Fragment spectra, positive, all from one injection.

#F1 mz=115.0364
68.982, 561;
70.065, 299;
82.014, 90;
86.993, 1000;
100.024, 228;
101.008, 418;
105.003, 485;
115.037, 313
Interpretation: Probably not a sample metabolite as such: magnesium adduct ion, MgC5H8Na+. Retention time: 0.6 min.

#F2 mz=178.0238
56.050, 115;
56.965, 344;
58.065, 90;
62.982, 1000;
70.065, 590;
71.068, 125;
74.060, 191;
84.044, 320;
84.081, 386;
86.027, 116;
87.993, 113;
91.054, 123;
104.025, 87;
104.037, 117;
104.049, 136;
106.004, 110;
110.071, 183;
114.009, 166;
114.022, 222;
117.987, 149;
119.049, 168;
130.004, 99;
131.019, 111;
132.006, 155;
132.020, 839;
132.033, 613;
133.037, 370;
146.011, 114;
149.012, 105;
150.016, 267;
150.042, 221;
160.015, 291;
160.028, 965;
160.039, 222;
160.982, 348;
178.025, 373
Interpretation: Neutral losses: CH2O2 + H2O to 114.009. Retention time: 0.6 min.

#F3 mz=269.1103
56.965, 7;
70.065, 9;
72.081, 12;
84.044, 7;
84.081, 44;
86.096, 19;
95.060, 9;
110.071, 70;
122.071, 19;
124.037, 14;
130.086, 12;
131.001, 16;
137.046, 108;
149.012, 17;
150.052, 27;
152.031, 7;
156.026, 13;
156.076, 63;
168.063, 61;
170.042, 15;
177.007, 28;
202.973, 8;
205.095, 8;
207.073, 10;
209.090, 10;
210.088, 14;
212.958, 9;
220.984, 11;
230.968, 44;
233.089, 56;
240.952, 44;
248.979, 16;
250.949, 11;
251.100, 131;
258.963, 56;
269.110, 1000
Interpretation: The ion is C10H18N2NaO5+. Another ion of the same compound would help confirm this. Retention time: 0.6 min.

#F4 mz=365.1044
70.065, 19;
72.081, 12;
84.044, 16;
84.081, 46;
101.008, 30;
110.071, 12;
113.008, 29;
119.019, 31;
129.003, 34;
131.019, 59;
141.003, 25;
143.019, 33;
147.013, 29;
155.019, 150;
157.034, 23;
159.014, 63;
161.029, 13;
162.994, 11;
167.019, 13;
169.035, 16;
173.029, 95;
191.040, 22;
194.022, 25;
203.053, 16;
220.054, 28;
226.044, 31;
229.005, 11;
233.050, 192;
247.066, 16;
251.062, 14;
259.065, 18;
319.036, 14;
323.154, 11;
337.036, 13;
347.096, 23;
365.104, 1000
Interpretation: Fragments with one fitting formula: 110.071 C5H8N3+, 84.081 C5H10N+, 84.044 C4H6NO+, 72.081 C4H10N+, 70.065 C4H8N+. Commonly read as 84.081 (lysine or pipecolate immonium), though other structures fit. Retention time: 0.6 min.

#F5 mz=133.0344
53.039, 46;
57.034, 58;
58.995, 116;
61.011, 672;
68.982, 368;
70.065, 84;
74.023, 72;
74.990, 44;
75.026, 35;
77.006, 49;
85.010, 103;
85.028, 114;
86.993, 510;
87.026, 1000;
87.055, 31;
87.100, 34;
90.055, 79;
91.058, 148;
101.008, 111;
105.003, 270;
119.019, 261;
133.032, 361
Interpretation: Likely formula C5H8O2S ([M+H]+, ion C5H9O2S+). Retention time: 0.6 min.
Annotated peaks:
53.039 C4H5+ (CH4O2S lost)
57.034 C3H5O+ (C2H4OS lost)
58.995 C2H3S+ (C3H6O2 lost)
61.011 C2H5S+ (C3H4O2 lost)
74.990 C2H3OS+ (C3H6O lost)
77.006 C2H5OS+ (C3H4O lost)
85.010 C4H5S+ (CH4O2 lost)
85.028 C4H5O2+ (CH4S lost)
87.026 C4H7S+ (CH2O2 lost)
133.032 C5H9O2S+ precursor

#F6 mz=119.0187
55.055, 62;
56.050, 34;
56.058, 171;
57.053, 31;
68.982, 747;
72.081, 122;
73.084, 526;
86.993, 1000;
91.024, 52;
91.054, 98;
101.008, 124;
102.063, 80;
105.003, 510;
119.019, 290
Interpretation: Probably not a sample metabolite as such: magnesium adduct ion, MgC2H7O4+. Retention time: 0.6 min.

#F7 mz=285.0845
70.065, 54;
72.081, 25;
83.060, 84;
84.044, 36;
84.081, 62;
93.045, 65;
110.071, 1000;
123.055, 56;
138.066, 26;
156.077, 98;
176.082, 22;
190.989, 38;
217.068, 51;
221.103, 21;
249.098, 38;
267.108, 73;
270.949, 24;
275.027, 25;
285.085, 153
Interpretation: Best ion formula, uncertain: C10H18KN2O5+. Another ion of the same compound would help confirm this. Some main peaks are unassigned, so the spectrum may be mixed. Retention time: 0.6 min.

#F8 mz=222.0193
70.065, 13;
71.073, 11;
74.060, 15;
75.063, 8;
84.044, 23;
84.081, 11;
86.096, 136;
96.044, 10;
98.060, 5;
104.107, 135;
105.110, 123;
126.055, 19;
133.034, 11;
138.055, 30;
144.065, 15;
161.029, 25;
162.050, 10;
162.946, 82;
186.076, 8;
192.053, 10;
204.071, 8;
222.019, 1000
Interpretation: Best ion formula, uncertain: C5H13KNO4S+. This spectrum alone may not be enough to confirm it. Retention time: 0.5 min.

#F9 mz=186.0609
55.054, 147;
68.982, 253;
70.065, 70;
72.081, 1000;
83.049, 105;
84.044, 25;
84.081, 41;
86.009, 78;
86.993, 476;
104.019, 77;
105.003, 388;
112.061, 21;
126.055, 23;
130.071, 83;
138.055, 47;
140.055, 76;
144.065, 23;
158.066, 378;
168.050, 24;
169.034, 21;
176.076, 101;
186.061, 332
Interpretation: Neutral losses: CO to 158.066. Retention time: 0.6 min.

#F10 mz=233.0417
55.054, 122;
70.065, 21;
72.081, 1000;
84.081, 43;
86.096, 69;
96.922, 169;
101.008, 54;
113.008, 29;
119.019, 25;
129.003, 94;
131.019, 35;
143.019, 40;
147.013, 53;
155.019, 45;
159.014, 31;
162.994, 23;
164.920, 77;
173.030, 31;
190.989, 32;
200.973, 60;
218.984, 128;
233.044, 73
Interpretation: Best ion formula, uncertain: C7H14KO6+. Another ion of the same compound would help confirm this. Some main peaks are unassigned, so the spectrum may be mixed. Retention time: 0.5 min.

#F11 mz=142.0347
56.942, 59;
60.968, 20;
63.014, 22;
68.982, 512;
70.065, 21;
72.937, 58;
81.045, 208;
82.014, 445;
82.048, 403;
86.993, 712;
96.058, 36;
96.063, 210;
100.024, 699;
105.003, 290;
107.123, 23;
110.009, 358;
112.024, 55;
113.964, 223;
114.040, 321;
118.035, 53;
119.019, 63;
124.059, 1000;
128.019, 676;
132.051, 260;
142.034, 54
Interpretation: Neutral losses: CO to 114.040, CH4O to 110.009, C2H2O to 100.024, C2H4O2 to 82.014. Retention time: 0.6 min.

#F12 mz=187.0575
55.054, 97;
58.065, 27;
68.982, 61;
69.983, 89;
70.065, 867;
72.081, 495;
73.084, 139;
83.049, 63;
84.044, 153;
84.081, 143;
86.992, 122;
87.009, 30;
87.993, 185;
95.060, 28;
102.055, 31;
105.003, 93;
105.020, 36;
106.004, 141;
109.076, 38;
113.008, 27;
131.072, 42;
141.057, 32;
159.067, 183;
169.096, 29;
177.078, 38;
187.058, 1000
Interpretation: Fragments with one fitting formula: 84.044 C4H6NO+, 55.054 C4H7+. Commonly read as 84.044 (glutamate or glutamine fragment), though other structures fit. Retention time: 0.6 min.

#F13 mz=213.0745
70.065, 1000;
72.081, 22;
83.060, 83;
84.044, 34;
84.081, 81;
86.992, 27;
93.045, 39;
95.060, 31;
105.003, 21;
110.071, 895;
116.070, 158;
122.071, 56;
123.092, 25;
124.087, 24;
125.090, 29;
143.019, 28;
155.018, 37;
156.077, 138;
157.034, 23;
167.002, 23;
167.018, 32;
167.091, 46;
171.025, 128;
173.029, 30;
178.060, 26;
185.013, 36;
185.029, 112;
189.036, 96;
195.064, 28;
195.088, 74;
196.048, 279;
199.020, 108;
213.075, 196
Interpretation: Tentatively Arginine, NC(N)=NCCCC(N)C(=O)O (C6H14N4O2, [M+K]+). Likely class: Carboxylic acids and derivatives. Another ion of the same compound would help confirm this. Retention time: 0.6 min.
Annotated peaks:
70.065 C4H8N+ (C2H6KN3O2 lost)
83.060 C4H7N2+ (C2H7KN2O2 lost)
84.081 C5H10N+ (CH4KN3O2 lost)
110.071 C5H8N3+ (CH6KNO2 lost)
116.070 C5H10NO2+ (CH4KN3 lost)
122.071 C6H8N3+ (H6KNO2 lost)
156.077 C6H10N3O2+ (H4KN lost)
196.048 C6H11KN3O2+ (NH3 lost)
213.075 C6H14KN4O2+ precursor

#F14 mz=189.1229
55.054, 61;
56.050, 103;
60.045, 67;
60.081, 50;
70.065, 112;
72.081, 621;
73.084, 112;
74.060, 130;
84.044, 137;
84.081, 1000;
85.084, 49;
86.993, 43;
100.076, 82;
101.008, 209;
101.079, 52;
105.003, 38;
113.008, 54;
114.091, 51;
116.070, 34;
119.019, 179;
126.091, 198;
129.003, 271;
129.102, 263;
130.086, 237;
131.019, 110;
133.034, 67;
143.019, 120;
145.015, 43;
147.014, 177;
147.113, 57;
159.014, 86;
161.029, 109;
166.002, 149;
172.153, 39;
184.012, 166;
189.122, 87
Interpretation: Likely formula C8H16N2O3 ([M+H]+, ion C8H17N2O3+). Retention time: 0.6 min.
Annotated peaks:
55.054 C4H7+ (C4H10N2O3 lost)
56.050 C3H6N+ (C5H11NO3 lost)
60.045 C2H6NO+ (C6H11NO2 lost)
60.081 C3H10N+ (C5H7NO3 lost)
70.065 C4H8N+ (C4H9NO3 lost)
72.081 C4H10N+ (C4H7NO3 lost)
74.060 C3H8NO+ (C5H9NO2 lost)
84.044 C4H6NO+ (C4H11NO2 lost)
84.081 C5H10N+ (C3H7NO3 lost)
100.076 C5H10NO+ (C3H7NO2 lost)
114.091 C6H12NO+ (C2H5NO2 lost)
126.091 C7H12NO+ (CH5NO2 lost)
129.102 C6H13N2O+ (C2H4O2 lost)
130.086 C6H12NO2+ (C2H5NO lost)
147.113 C6H15N2O2+ (C2H2O lost)
189.122 C8H17N2O3+ precursor

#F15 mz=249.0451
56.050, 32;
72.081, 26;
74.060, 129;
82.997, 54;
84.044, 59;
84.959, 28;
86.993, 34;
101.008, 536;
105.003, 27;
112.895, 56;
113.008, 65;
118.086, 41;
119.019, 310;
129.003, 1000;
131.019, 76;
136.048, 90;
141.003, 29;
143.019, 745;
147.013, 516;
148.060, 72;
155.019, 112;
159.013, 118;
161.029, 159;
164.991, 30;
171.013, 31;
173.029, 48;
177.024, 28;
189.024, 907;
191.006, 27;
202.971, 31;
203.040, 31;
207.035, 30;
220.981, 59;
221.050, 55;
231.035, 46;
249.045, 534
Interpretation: Neutral losses: C2H4O2 to 189.024. Retention time: 0.6 min.

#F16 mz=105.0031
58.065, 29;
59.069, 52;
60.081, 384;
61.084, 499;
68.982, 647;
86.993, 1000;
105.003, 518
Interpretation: Neutral losses: H2O to 86.993, 2 H2O to 68.982. Retention time: 0.6 min.

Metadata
Sample origin: Mus musculus
Instrument: Q Exactive
Study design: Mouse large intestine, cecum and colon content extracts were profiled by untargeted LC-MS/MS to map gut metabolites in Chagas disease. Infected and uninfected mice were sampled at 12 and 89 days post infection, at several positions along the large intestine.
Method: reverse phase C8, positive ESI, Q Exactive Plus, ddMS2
Treatment: uninfected control
Time: 89 days post infection
Material: colon contents
Data set: Mice GIMap Large-Intestine Positive
